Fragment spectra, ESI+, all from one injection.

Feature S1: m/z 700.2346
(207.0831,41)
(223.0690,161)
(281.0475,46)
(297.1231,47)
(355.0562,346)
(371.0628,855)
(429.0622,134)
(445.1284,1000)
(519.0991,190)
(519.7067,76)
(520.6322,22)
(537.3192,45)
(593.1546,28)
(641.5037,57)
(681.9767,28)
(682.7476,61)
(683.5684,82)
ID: Likely siloxane background ion. This scan alone may not settle the call. Confidence 0.93. It comes off at 18.3 min.

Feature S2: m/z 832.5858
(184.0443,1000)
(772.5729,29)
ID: Best ion formula, uncertain: C48H83NO8P+. This scan alone may not settle the call. It comes off at 18.3 min.

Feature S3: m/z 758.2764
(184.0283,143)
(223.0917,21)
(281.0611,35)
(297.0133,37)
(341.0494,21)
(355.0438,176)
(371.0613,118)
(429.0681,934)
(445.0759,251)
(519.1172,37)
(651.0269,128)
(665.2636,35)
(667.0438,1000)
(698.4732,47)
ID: Likely siloxane background ion. This scan alone may not settle the call. Confidence 0.93. It comes off at 18.4 min.

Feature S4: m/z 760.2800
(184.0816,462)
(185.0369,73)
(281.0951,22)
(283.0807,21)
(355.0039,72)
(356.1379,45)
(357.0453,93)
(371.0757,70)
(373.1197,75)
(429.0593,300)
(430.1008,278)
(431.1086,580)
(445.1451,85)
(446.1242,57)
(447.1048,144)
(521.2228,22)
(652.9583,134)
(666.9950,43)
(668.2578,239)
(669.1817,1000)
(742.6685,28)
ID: Likely siloxane background ion. This scan alone may not settle the call. Confidence 0.82. It comes off at 18.4 min.

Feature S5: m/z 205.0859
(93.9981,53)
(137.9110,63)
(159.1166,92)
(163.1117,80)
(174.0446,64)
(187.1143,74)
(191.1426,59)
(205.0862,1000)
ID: Best ion formula, uncertain: C12H13O3+. This scan alone may not settle the call. It comes off at 18.5 min.

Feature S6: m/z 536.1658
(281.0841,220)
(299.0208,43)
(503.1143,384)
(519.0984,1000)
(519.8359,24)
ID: Likely siloxane background ion. This scan alone may not settle the call. Confidence 0.93. It comes off at 18.5 min.

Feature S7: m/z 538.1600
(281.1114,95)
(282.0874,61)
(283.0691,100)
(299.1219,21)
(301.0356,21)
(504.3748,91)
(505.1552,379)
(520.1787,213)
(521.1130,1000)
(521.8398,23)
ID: Candidate ion formulas, none certain: C24H28NO13+, score 0.12. It comes off at 18.5 min.

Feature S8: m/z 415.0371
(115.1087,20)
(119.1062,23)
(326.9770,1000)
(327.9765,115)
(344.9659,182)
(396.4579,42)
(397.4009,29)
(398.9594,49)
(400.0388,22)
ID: Likely inorganic or metal-containing ion. This scan alone may not settle the call. Confidence 0.78. It comes off at 18.6 min.

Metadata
Species: Homo sapiens
Instrument: LTQ Velos ETD
Method: lipidomics LC-MS/MS positive mode
Material: cerebrospinal fluid
Clinical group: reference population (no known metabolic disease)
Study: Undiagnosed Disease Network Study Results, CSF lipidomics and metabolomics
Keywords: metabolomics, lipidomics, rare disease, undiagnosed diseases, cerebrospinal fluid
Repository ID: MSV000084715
